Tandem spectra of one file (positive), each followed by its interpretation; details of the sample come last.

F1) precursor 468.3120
strong (>30%): 110.0725 [C5H8N3+] 468.3110 [C24H42N3O6+ precursor]
medium (5-30%): 81.0708 [C6H9+] 83.0611 [C4H7N2+] 93.0458 [C5H5N2+] 95.0611 [C5H7N2+] 156.0785 343.1686 422.3055 [C23H40N3O4+ (CH2O2 lost)]
weak (<5%): 55.0550 [C4H7+] 79.0549 [C6H7+] 83.0867 93.0710 [C7H9+] 95.0502 [C6H7O+] 112.0879 123.0812 125.0967 135.0832 136.0771 [C8H10NO+] 141.0920 164.0722 [C9H10NO2+] 175.1313 180.1028 292.9353 344.1768 450.3008 [C24H40N3O5+ (H2O lost)]
ID: Ion C24H42N3O6+, likely [M+H]+ of C24H41N3O6; structure open. Elutes at 5.0 min.

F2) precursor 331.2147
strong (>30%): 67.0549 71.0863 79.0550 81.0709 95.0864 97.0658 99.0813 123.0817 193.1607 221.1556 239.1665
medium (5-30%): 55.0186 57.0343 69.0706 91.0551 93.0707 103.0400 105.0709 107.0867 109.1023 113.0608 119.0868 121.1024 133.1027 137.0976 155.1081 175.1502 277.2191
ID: Candidate ion formulas, none certain: C17H31O6+ 0.73. Top candidate: [M+H]+ of C17H30O6. Under C17H31O6+: fragments: 239.1665 C14H23O3+, 221.1556 C14H21O2+, 193.1607 C13H21O+, 175.1502 C13H19+, 155.1081 C9H15O2+, 137.0976 C9H13O+, 133.1027 C10H13+, 123.0817 C8H11O+, 121.1024 C9H13+, 119.0868 C9H11+, 113.0608 C6H9O2+, 109.1023 C8H13+, 107.0867 C8H11+, 105.0709 C8H9+, 103.0400 C4H7O3+, 99.0813 C6H11O+, 97.0658 C6H9O+, 95.0864 C7H11+, 93.0707 C7H9+, 91.0551 C7H7+, 81.0709 C6H9+, 79.0550 C6H7+, 71.0863 C5H11+, 69.0706 C5H9+, 67.0549 C5H7+, 57.0343 C3H5O+, 55.0186 C3H3O+. Elutes at 5.0 min.

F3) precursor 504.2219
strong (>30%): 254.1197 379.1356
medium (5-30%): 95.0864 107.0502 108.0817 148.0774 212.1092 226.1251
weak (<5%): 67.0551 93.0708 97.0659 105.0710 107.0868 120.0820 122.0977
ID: Candidate ion formulas, none certain: C26H34NO9+ 0.11. By mass alone: 108.0817 C7H10N+, 95.0864 C7H11+. Elutes at 5.1 min.

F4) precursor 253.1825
strong (>30%): 93.0707 [C7H9+ (C8H16O3 lost)] 107.0867 [C8H11+ (C7H14O3 lost)] 119.0867 [C9H11+ (C6H14O3 lost)] 133.1027 [C10H13+ (C5H12O3 lost)] 137.0610 [C8H9O2+ (C7H16O lost)] 175.1498 [C13H19+ (C2H6O3 lost)] 179.1084 [C11H15O2+ (C4H10O lost)] 235.1716 [C15H23O2+ (H2O lost)] 253.1824 [C15H25O3+ precursor]
medium (5-30%): 55.0550 [C4H7+ (C11H18O3 lost)] 67.0550 [C5H7+ (C10H18O3 lost)] 69.0706 [C5H9+ (C10H16O3 lost)] 81.0707 [C6H9+ (C9H16O3 lost)] 83.0863 [C6H11+ (C9H14O3 lost)] 91.0552 [C7H7+ (C8H18O3 lost)] 95.0863 [C7H11+ (C8H14O3 lost)] 105.0711 [C8H9+ (C7H16O3 lost)] 109.1024 [C8H13+ (C7H12O3 lost)] 121.1025 [C9H13+ (C6H12O3 lost)] 123.0818 [C8H11O+ (C7H14O2 lost)] 135.1182 [C10H15+ (C5H10O3 lost)] 147.1182 [C11H15+ (C4H10O3 lost)] 151.1132 [C10H15O+ (C5H10O2 lost)] 163.1498 [C12H19+ (C3H6O3 lost)] 165.0926 [C10H13O2+ (C5H12O lost)] 189.1658 [C14H21+ (CH2O2 + H2O lost)] 207.1400 [C13H19O2+ (C2H6O lost)] 235.1349
ID: Ion C15H25O3+, likely [M+H]+ of C15H24O3; structure open. Elutes at 5.3 min.

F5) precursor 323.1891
strong (>30%): 99.0452 [C5H7O2+] 151.0769 [C9H11O2+ (C9H16O3 lost)] 191.1086 [C12H15O2+ (C6H12O3 lost)]
medium (5-30%): 55.0550 [C4H7+] 83.0498 [C5H7O+] 93.0707 [C7H9+] 95.0863 [C7H11+] 105.0706 [C8H9+] 123.0817 [C8H11O+] 135.0819 [C9H11O+ (C9H16O4 lost)] 149.0978 [C10H13O+ (C8H14O4 lost)] 163.0766 [C10H11O2+ (C8H16O3 lost)] 177.0924 [C11H13O2+ (C7H14O3 lost)] 277.1826 [C17H25O3+ (CH2O2 lost)] 287.1660 [C18H23O3+ (2 H2O lost)] 305.1783 [C18H25O4+ (H2O lost)]
weak (<5%): 67.0550 [C5H7+] 109.0661 [C7H9O+] 117.0553 [C5H9O3+] 121.0659 145.1021 [C11H13+ (C7H14O5 lost)] 159.0814 163.1119 [C11H15O+ (C7H12O4 lost)] 173.0986 207.1417 241.1614 [C17H21O+ (CH6O4 lost)] 305.2108 323.1870 [C18H27O5+ precursor]
ID: Ion C18H27O5+, likely [M+H]+ of C18H26O5; structure open. Elutes at 5.5 min.

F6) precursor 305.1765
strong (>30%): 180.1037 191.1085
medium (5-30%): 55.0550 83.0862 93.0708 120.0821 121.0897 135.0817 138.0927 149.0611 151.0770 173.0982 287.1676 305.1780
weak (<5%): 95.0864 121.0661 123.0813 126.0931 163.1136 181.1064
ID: Ion formula probably C17H23N2O3+. What was isolated is the M+2 isotope of that ion. Elutes at 5.5 min.

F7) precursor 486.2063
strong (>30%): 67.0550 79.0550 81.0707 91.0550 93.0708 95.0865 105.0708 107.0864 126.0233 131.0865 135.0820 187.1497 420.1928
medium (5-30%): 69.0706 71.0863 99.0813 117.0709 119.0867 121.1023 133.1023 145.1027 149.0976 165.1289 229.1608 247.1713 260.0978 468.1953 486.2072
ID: Candidate ion formulas, none certain: C19H37NO11P+ 0.37. Mass differences fit H2O to 468.1953. By mass alone: 121.1023 C9H13+, 107.0864 C8H11+, 95.0865 C7H11+, 93.0708 C7H9+, 81.0707 C6H9+, 79.0550 C6H7+, 71.0863 C5H11+, 69.0706 C5H9+, 67.0550 C5H7+. Elutes at 5.8 min.

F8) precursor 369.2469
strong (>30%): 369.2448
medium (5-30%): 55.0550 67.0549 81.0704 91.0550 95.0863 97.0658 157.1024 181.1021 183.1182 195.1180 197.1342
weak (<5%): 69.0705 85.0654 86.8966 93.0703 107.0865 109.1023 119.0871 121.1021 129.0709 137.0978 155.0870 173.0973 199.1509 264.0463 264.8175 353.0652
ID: Candidate ion formulas, none certain: C21H37O3S+ 0.30; C24H33O3+ 0.15; C17H37O8+ 0.12. By mass alone: 121.1021 C9H13+, 109.1023 C8H13+, 107.0865 C8H11+, 95.0863 C7H11+, 69.0705 C5H9+, 67.0549 C5H7+, 55.0550 C4H7+. Elutes at 7.0 min.

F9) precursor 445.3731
strong (>30%): 149.0975 [C10H13O+]
medium (5-30%): 85.0293 [C4H5O2+] 121.1026 [C9H13+] 445.3759
weak (<5%): 81.0706 [C6H9+] 93.0708 [C7H9+] 409.3540
ID: Ion formula probably C29H49O3+. Another ion of the same compound would help confirm this. Elutes at 7.2 min.

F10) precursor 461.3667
strong (>30%): 149.0974 [C10H13O+] 189.1292 [C13H17O+]
medium (5-30%): 69.0707 [C5H9+] 79.0550 [C6H7+] 81.0705 [C6H9+] 83.0863 [C6H11+] 93.0708 [C7H9+] 95.0863 [C7H11+] 97.1023 [C7H13+] 105.0710 [C8H9+] 109.1022 [C8H13+] 121.1023 [C9H13+] 165.0925 [C10H13O2+] 167.1447 [C11H19O+] 174.1065 175.1142 203.1444 [C14H19O+] 425.3424 [C29H45O2+ (2 H2O lost)] 443.3556 [C29H47O3+ (H2O lost)]
weak (<5%): 55.0550 [C4H7+] 57.0707 [C4H9+] 71.0858 91.0551 [C7H7+] 119.0868 [C9H11+] 123.1181 [C9H15+] 133.1022 387.3796
ID: Ion formula probably C29H49O4+. This scan alone may not settle the call. Elutes at 7.2 min.
Chance of each structure for C29H48O4 [M+H]+: 0.21 13'-carboxy-alpha-tocopherol, Cc1c(C)c2c(c(C)c1O)CCC(C)(CCCC(C)CCCC(C)CCCC(C)C(=O)O)O2 | 0.79 other

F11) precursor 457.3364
strong (>30%): 165.0926 [C10H13O2+]
medium (5-30%): 55.0550 [C4H7+] 67.0549 [C5H7+] 69.0706 [C5H9+] 79.0550 [C6H7+] 81.0707 [C6H9+] 93.0710 [C7H9+] 95.0863 [C7H11+] 107.0866 [C8H11+] 109.1023 [C8H13+] 121.1028 [C9H13+] 123.1176 [C9H15+] 133.1026 [C10H13+] 137.0972 [C9H13O+] 147.1175 [C11H15+] 149.0977 [C10H13O+] 177.1658 [C13H21+] 189.0932 [C12H13O2+] 203.1098 205.1243 [C13H17O2+] 439.3252 [C29H43O3+ (H2O lost)]
weak (<5%): 61.0818 83.0858 [C6H11+] 89.9665 145.1014 [C11H13+] 197.0964 [C14H13O+] 203.1819 [C15H23+] 217.9653
ID: Ion C29H45O4+, likely [M+H]+ of C29H44O4; structure open. Likely class: Prenol lipids. Elutes at 7.5 min.
Chance of each structure for C29H44O4 [M+H]+: 0.15 CC(=CCCC(C)=CCCC1(C)CCc2c(C)c(O)c(C)c(C)c2O1)CCC=C(CO)CO | 0.05 CC(=CCCC1(C)CCc2c(C)c(O)c(C)c(C)c2O1)CCC=C(C)CCCC(C)C(=O)O (in silico) | 0.80 other

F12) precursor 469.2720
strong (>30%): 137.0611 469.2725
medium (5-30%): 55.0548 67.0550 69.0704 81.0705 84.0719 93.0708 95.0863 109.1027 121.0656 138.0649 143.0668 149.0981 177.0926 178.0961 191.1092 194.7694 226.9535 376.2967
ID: By mass alone: 109.1027 C8H13+, 95.0863 C7H11+, 93.0708 C7H9+, 81.0705 C6H9+, 69.0704 C5H9+, 67.0550 C5H7+, 55.0548 C4H7+. Elutes at 7.7 min.

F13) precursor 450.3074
strong (>30%): 75.0271 [C3H7S+] 151.0768 [C9H11O2+] 300.2382 [C17H34NOS+ (C9H10O2 lost)] 450.3083 [C26H44NO3S+ precursor]
medium (5-30%): 55.0552 [C4H7+] 57.0706 [C4H9+] 67.0550 [C5H7+] 69.0705 [C5H9+] 81.0707 [C6H9+] 92.0539 [C3H10NS+] 93.0708 [C7H9+] 95.0863 [C7H11+] 107.0868 [C8H11+] 109.1021 [C8H13+] 123.0817 [C8H11O+] 150.1020 152.0801 165.0921 [C10H13O2+] 177.0920 [C11H13O2+] 191.1090 205.1249 252.2332 [C16H30NO+ (C10H14O2S lost)] 312.2380 [C18H34NOS+ (C8H10O2 lost)] 432.2962 [C26H42NO2S+ (H2O lost)]
weak (<5%): 83.0861 [C6H11+] 121.1027 [C9H13+] 135.0821 [C9H11O+] 191.1817 [C14H23+]
ID: Ion C26H44NO3S+, likely [M+H]+ of C26H43NO3S; structure open. Elutes at 7.8 min.

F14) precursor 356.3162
strong (>30%): 55.0546 [C4H7+] 57.0338 [C3H5O+] 67.0544 [C5H7+] 69.0699 [C5H9+] 75.0443 [C3H7O2+] 81.0699 [C6H9+] 83.0856 [C6H11+] 95.0856 [C7H11+] 97.1012 [C7H13+] 109.1012 [C8H13+] 121.1013 [C9H13+] 135.1169 [C10H15+] 247.2420 [C18H31+ (C3H11NO3 lost)] 339.2889 [C21H39O3+ (NH3 lost)]
medium (5-30%): 71.0858 [C5H11+] 79.0543 [C6H7+] 93.0700 [C7H9+] 107.0858 [C8H11+] 111.1166 [C8H15+] 123.1170 [C9H15+] 125.1328 [C9H17+] 149.1322 [C11H17+] 151.1481 [C11H19+] 163.1497 [C12H19+ (C9H23NO3 lost)] 165.1645 [C12H21+ (C9H21NO3 lost)] 265.2535 [C18H33O+ (C3H9NO2 lost)]
weak (<5%): 57.0702 [C4H9+]
ID: Ion C21H42NO3+, likely [M+NH4]+ of C21H38O3; structure open. This scan alone may not settle the call. Elutes at 7.9 min.

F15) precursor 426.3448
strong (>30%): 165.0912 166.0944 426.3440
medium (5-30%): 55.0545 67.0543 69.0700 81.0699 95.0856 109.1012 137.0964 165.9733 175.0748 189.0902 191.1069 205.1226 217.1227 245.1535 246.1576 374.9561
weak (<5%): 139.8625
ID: By mass alone: 69.0700 C5H9+, 55.0545 C4H7+. Elutes at 8.1 min.

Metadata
Organism or sample type: Mus musculus
Instrument: Q Exactive
Study: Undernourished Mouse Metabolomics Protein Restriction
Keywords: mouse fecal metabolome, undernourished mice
